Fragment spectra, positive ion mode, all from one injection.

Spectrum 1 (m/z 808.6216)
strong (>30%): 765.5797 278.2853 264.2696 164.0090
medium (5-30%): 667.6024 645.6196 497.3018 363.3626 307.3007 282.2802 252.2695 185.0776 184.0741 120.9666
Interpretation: Tentative composition C47H87NO7P+. A better scan would help confirm this. Elutes at 25.0 min.
Assigned peaks: 765.5797 C45H82O7P+ (loss of C2H5N); 645.6196 C43H81O3+; 363.3626 C25H47O+; 307.3007 C21H39O+; 282.2802 C18H36NO+; 278.2853 C19H36N+; 264.2696 C18H34N+; 252.2695 C17H34N+; 184.0741 C5H15NO4P+

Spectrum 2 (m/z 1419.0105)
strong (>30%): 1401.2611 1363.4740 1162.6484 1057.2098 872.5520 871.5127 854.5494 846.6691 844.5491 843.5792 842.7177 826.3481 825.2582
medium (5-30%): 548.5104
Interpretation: Tentative composition C77H146NO17P2+. Much of the strong signal is not assigned to this ion. Elutes at 25.0 min.

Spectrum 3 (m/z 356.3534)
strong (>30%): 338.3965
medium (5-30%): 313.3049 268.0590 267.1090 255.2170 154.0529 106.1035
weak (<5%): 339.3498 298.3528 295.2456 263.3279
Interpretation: Tentative composition C22H46NO2+. Much of the strong signal is not assigned to this ion. Elutes at 25.0 min.

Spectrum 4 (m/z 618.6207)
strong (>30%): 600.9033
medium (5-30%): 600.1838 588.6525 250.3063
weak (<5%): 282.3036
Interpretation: Reads as inorganic or metal-containing ion. Elutes at 25.1 min.

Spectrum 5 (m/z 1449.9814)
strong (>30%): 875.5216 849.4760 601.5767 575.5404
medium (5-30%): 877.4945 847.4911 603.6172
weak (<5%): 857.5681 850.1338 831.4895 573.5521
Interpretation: Tentative composition C79H144NaO17P2+. Another ion of the same compound would help confirm this. Much of the strong signal is not assigned to this ion. Elutes at 25.2 min.

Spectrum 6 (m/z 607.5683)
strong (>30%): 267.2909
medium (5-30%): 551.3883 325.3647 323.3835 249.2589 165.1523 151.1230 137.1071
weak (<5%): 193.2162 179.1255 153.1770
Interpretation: Composition C39H75O4+; not identified further. A better scan would help confirm this. Much of the strong signal is not assigned to this ion. Elutes at 25.2 min.

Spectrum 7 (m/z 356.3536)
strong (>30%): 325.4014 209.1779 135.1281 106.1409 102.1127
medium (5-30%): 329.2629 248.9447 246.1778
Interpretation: Composition C22H46NO2+; not identified further. Much of the strong signal is not assigned to this ion. Elutes at 25.2 min.

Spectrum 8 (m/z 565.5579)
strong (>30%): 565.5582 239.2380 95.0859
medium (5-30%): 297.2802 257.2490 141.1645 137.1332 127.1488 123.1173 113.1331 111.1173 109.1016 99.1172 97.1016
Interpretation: Formula candidates: C37H73O3+ (92% of fragment height). If right, neutral C37H72O3, [M+H]+. Assuming C37H73O3+: peaks explained: 297.2802 C19H37O2+, 257.2490 C16H33O2+, 239.2380 C16H31O+, 141.1645 C10H21+, 137.1332 C10H17+, 127.1488 C9H19+, 123.1173 C9H15+, 113.1331 C8H17+, 111.1173 C8H15+, 109.1016 C8H13+, 99.1172 C7H15+, 97.1016 C7H13+, 95.0859 C7H11+. Elutes at 25.2 min.

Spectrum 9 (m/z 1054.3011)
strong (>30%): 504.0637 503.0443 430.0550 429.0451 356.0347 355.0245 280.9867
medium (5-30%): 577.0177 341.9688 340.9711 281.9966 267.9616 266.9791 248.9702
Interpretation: Reads as siloxane background ion. A better scan would help confirm this. Elutes at 25.3 min.

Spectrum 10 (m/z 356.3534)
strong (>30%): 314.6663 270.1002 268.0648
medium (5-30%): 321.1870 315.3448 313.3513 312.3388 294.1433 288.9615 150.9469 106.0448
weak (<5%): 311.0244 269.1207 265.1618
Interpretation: Composition C22H46NO2+; not identified further. Much of the strong signal is not assigned to this ion. Elutes at 25.3 min.

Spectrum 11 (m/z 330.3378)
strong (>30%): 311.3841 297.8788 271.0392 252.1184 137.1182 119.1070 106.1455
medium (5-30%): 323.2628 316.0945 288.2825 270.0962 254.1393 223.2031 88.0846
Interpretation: Tentative composition C20H44NO2+. Much of the strong signal is not assigned to this ion. Elutes at 25.4 min.

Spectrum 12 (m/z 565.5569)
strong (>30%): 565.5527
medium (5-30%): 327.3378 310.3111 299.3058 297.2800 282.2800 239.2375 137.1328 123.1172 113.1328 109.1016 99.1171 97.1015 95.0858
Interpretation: Small ions: 137.1328 C10H17+, 123.1172 C9H15+, 113.1328 C8H17+, 109.1016 C8H13+, 99.1171 C7H15+, 97.1015 C7H13+, 95.0858 C7H11+. Elutes at 25.4 min.

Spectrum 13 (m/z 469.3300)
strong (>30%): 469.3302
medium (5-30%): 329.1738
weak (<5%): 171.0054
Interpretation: C28H46NaO4+; most likely C28H46O4 as [M+Na]+. No structure assigned. A better scan would help confirm this. Elutes at 25.4 min.
Assigned peaks: 469.3302 C28H46NaO4+ (precursor); 329.1738 C18H26NaO4+

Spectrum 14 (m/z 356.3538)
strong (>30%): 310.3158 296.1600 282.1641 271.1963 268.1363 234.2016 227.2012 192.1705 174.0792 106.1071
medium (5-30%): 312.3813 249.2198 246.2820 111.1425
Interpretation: Tentative composition C22H46NO2+. Much of the strong signal is not assigned to this ion. Elutes at 25.5 min.

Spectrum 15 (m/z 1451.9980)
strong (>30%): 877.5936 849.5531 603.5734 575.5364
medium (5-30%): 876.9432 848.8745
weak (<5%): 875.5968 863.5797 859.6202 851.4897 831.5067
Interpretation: Tentative composition C79H146NaO17P2+. A better scan would help confirm this. Much of the strong signal is not assigned to this ion. Elutes at 25.5 min.

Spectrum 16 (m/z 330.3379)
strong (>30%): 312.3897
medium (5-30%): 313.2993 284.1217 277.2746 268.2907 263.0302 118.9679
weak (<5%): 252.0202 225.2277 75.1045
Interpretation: Tentative composition C20H44NO2+. Much of the strong signal is not assigned to this ion. Elutes at 25.5 min.

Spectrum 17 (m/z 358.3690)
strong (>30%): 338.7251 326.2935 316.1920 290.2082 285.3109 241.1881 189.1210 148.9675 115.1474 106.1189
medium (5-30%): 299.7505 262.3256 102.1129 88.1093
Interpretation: Tentative composition C22H48NO2+. Elutes at 25.6 min.

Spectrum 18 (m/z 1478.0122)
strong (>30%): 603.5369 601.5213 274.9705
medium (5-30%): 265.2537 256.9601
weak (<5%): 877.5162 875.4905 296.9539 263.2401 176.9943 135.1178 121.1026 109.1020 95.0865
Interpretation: A weak lead: CL 72:5, C81H148O17P2, [M+Na]+. Elutes at 25.6 min.
Assigned peaks: 274.9705 C3H10NaO9P2+; 265.2537 C18H33O+; 256.9601 C3H8NaO8P2+; 121.1026 C9H13+; 109.1020 C8H13+; 95.0865 C7H11+

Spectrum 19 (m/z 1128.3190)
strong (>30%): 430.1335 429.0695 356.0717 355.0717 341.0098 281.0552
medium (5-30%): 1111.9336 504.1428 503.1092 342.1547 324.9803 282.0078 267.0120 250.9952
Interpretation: Reads as siloxane background ion. A better scan would help confirm this. Elutes at 25.6 min.

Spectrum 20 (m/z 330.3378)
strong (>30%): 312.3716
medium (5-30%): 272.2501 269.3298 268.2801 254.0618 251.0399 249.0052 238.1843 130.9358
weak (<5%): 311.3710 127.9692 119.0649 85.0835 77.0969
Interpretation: Tentative composition C20H44NO2+. Much of the strong signal is not assigned to this ion. Elutes at 25.7 min.

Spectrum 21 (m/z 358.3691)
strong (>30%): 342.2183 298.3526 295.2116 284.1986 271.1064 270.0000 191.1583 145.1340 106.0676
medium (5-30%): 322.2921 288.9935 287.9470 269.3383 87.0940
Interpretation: Tentative composition C22H48NO2+. Much of the strong signal is not assigned to this ion. Elutes at 25.7 min.

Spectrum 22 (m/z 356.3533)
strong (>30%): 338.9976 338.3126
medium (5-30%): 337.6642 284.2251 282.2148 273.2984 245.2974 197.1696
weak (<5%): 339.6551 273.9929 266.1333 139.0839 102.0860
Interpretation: Tentative composition C22H46NO2+. Much of the strong signal is not assigned to this ion. Elutes at 25.8 min.

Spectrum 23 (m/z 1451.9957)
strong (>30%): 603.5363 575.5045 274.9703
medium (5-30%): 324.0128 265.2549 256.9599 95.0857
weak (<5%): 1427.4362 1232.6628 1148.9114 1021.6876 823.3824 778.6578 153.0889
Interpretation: C79H146NaO17P2+; most likely C79H146O17P2 as [M+Na]+. No structure assigned. Elutes at 25.8 min.
Assigned peaks: 274.9703 C3H10NaO9P2+; 256.9599 C3H8NaO8P2+; 153.0889 C7H14NaO2+; 95.0857 C7H11+

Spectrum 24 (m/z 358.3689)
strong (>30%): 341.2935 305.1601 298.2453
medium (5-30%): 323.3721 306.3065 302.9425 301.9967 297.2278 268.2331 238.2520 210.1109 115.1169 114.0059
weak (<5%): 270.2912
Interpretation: Tentative composition C22H48NO2+. Much of the strong signal is not assigned to this ion. Elutes at 25.8 min.

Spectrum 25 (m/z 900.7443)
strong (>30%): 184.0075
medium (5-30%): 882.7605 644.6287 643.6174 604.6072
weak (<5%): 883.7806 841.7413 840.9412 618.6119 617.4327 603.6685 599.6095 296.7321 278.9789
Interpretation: Tentative composition C52H103NO8P+. Elutes at 25.9 min.
Assigned peaks: 643.6174 C40H84O3P+; 604.6072 C40H78NO2+

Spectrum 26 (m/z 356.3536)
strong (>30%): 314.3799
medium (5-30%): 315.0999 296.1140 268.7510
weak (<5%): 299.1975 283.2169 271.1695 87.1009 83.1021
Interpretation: Composition C22H46NO2+; not identified further. Much of the strong signal is not assigned to this ion. Elutes at 25.9 min.

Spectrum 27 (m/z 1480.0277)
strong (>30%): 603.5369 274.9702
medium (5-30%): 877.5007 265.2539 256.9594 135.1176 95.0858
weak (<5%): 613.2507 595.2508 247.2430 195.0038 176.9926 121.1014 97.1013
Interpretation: C81H150NaO17P2+; most likely C81H150O17P2 as [M+Na]+. No structure assigned. Elutes at 25.9 min.
Assigned peaks: 274.9702 C3H10NaO9P2+; 265.2539 C18H33O+; 256.9594 C3H8NaO8P2+; 135.1176 C10H15+; 121.1014 C9H13+; 95.0858 C7H11+

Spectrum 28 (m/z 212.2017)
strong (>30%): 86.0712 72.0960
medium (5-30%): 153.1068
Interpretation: Tentative composition C13H26NO+. Elutes at 26.0 min.

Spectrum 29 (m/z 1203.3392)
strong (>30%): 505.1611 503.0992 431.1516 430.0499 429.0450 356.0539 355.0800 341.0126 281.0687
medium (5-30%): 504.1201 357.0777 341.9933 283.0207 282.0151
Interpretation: Reads as siloxane background ion. A better scan would help confirm this. Elutes at 26.0 min.

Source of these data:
Sample origin: Homo sapiens
MS platform: LTQ Orbitrap Velos
Sample metadata: material: cells; time: 48 h; strain: HEK293T
Title: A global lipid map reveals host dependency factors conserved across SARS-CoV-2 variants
